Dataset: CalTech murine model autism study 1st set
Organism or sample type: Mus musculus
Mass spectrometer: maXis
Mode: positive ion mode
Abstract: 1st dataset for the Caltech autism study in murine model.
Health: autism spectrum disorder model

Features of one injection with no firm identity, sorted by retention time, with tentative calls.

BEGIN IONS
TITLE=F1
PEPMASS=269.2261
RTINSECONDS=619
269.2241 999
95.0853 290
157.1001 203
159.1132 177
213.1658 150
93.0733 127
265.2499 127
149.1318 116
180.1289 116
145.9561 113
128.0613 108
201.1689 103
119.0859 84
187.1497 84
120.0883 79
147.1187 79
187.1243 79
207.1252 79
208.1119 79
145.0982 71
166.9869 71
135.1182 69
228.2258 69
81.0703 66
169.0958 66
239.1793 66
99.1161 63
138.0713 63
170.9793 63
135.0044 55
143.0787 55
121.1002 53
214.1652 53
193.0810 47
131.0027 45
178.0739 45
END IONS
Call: Ion formula probably C20H29+.

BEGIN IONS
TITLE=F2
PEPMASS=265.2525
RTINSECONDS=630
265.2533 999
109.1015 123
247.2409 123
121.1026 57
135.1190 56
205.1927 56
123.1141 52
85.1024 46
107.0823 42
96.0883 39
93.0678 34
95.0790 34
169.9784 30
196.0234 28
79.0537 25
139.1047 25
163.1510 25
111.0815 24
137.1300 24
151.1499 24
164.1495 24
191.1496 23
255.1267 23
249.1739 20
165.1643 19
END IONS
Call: Ion formula C18H33O+; adduct and structure open. Possibly formed in the source.

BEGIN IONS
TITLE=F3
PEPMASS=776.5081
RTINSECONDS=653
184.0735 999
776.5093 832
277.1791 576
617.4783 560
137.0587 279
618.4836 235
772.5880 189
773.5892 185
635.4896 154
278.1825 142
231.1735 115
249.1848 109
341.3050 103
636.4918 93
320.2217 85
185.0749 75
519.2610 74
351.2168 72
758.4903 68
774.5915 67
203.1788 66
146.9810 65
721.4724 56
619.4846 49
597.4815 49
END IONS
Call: Ion formula probably C40H75NO11P+. Class: Glycerophospholipids.
Peak formulas, by exact mass: 137.0587 = C8H9O2+ | 184.0735 = C5H15NO4P+ | 203.1788 = C15H23+ | 231.1735 = C16H23O+ | 249.1848 = C16H25O2+ | 277.1791 = C17H25O3+ | 320.2217 = C19H30NO3+ | 341.3050 = C21H41O3+ | 351.2168 = C20H31O5+ | 617.4783 = C38H65O6+ loss of C2H10NO5P | 635.4896 = C38H67O7+ loss of C2H8NO4P | 636.4918 = C34H71NO7P+ loss of C6H4O4 | 758.4903 = C40H73NO10P+ loss of H2O | 776.5093 = C40H75NO11P+ precursor
